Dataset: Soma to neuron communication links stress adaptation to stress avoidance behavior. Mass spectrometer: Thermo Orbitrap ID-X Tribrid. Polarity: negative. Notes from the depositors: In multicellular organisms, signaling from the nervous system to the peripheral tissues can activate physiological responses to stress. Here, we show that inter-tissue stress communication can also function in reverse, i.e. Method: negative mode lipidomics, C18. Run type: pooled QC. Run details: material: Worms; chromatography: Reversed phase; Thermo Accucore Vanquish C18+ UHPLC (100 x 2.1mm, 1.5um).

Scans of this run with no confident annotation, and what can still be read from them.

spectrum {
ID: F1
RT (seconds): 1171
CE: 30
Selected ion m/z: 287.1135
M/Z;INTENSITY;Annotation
59.0138;100;C2H3O2-
203.9738;10;
227.9733;17;
228.9810;6;
}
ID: Ion formula probably C13H19O7-. Confidence 0.56. The spectrum may be mixed.

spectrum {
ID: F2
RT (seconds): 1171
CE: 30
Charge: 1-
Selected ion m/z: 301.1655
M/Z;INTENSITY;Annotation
59.0140;100;C2H3O2-
121.0300;76;C7H5O2-
127.0408;31;C6H7O3-
132.0230;34;
301.1672;46;precursor
}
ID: Ion formula probably C15H25O6-. Confidence 0.64. The spectrum may be mixed.

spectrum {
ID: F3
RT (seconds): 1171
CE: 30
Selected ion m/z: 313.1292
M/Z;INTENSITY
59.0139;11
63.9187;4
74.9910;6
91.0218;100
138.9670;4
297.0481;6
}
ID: Ion formula probably C15H21O7-. Another ion of the same compound would help confirm this. Some main peaks are unassigned, so the spectrum may be mixed. The spectrum may be mixed.

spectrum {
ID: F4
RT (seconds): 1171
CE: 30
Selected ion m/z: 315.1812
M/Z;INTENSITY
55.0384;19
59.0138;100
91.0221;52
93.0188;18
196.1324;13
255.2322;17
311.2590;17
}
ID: The ion is C16H27O6-. This scan alone may not settle the call. The spectrum may be mixed.

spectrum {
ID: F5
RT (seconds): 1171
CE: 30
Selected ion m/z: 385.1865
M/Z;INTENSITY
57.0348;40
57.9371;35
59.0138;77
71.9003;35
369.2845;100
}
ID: Ion formula probably C19H29O8-. This scan alone may not settle the call. The spectrum may be mixed.

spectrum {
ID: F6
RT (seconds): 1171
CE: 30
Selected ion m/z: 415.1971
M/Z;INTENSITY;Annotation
59.0137;100;C2H3O2-
142.0108;20;
241.8996;19;
244.9753;21;
283.9450;18;
}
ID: The ion is C20H31O9-. This scan alone may not settle the call. Confidence 0.94. The spectrum may be mixed.

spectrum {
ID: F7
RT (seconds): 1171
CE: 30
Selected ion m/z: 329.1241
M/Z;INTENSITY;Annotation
59.0138;100;C2H3O2-
68.0486;23;
87.0087;24;C3H3O3-
127.9184;23;
143.0717;32;C7H11O3-
167.9285;24;
}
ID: The ion is C15H21O8-. This scan alone may not settle the call. Confidence 0.92. The spectrum may be mixed.

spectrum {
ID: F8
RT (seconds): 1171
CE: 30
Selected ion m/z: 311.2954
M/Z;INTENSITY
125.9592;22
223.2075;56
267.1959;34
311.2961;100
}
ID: Ion formula probably C20H39O2-. The spectrum may be mixed.

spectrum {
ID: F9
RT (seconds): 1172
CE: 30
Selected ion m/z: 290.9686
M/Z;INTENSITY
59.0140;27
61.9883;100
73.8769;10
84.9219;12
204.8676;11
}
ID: Candidate ion formulas, none certain: C8H5Cl2N4O4-, score 0.33. The spectrum may be mixed.

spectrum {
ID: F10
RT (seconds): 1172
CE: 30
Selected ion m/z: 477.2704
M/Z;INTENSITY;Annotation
59.0140;100;C2H3O2-
64.9464;25;
97.0663;29;C6H9O-
167.8325;27;
177.8177;24;
367.1596;24;
}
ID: Ion formula probably C23H41O10-. Another ion of the same compound would help confirm this. Confidence 0.83. The spectrum may be mixed.

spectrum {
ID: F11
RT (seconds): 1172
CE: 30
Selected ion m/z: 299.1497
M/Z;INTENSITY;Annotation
53.0021;15;
59.0138;71;C2H3O2-
87.0086;35;C3H3O3-
113.0609;15;C6H9O2-
217.0033;100;
299.1505;38;precursor
}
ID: Ion formula probably C15H23O6-. This scan alone may not settle the call. Confidence 0.71. The spectrum may be mixed.

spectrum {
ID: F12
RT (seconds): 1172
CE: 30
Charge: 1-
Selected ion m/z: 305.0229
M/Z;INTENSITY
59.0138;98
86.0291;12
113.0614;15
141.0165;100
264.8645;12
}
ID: Reads as salt cluster ion (C8H12O8Na3-). Confidence 0.97. The spectrum may be mixed.

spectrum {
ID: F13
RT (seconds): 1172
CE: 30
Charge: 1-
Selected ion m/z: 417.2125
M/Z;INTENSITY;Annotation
59.0138;100;C2H3O2-
98.8575;9;
242.7371;12;
321.0841;9;
396.2933;9;
}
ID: Ion formula probably C20H33O9-. Confidence 0.51. The spectrum may be mixed.

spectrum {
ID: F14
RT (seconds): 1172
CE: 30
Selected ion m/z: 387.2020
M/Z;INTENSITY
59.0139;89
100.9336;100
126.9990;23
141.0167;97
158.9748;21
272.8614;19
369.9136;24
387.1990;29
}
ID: Ion formula probably C19H31O8-. This scan alone may not settle the call. Some main peaks are unassigned, so the spectrum may be mixed. The spectrum may be mixed.

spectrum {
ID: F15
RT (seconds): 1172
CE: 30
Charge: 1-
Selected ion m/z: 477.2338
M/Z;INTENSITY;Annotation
59.0140;100;C2H3O2-
62.0346;27;
78.9078;25;
179.7863;24;
}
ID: Ion formula probably C22H37O11-. Confidence 0.58.
